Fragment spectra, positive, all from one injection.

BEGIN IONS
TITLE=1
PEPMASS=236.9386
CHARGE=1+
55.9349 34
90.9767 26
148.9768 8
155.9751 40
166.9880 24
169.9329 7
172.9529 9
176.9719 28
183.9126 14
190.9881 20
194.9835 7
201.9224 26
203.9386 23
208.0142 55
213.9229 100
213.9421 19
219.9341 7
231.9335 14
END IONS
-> Likely inorganic or metal-containing ion. It comes off at 76 s.

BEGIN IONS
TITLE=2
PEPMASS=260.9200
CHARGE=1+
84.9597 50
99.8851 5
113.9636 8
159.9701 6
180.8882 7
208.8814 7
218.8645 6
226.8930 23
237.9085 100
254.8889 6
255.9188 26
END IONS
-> Likely inorganic or metal-containing ion. It comes off at 77 s.

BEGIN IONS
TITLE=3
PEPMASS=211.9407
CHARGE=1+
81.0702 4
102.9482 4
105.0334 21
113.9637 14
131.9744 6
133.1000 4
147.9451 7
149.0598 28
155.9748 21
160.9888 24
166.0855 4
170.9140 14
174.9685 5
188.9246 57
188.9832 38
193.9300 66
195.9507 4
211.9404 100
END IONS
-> Likely inorganic or metal-containing ion. It comes off at 77 s.

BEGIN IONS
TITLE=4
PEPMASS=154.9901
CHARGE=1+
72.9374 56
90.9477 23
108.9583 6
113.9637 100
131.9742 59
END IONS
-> Likely inorganic or metal-containing ion. It comes off at 77 s.

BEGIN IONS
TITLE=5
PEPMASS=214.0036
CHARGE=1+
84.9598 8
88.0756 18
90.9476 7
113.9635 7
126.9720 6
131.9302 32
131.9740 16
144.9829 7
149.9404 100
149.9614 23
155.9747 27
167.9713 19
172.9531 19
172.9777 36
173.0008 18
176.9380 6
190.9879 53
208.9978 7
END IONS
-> Likely inorganic or metal-containing ion. It comes off at 84 s.

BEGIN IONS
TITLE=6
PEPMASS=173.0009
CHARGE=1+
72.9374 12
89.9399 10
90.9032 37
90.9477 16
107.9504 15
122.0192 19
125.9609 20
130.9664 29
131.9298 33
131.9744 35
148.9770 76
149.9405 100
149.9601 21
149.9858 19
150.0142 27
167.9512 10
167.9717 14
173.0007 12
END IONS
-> Likely inorganic or metal-containing ion. It comes off at 85 s.

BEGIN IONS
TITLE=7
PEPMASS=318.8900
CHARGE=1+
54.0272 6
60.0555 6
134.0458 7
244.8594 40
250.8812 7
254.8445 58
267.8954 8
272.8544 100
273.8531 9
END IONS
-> Likely inorganic or metal-containing ion. It comes off at 89 s.

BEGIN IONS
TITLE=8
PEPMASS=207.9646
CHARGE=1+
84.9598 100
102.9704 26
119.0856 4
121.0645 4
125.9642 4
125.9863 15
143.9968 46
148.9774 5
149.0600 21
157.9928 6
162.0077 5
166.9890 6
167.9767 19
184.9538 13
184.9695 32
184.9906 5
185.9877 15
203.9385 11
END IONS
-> Likely inorganic or metal-containing ion. It comes off at 93 s.

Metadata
Mass spectrometer: Q Exactive
Method: C18 RP-UHPLC positive mode, Q Exactive
Run type: blank
Dataset: SEED Grants - - Urine
Keywords: GNPS, Urine, SEED Grants, Metabolomics
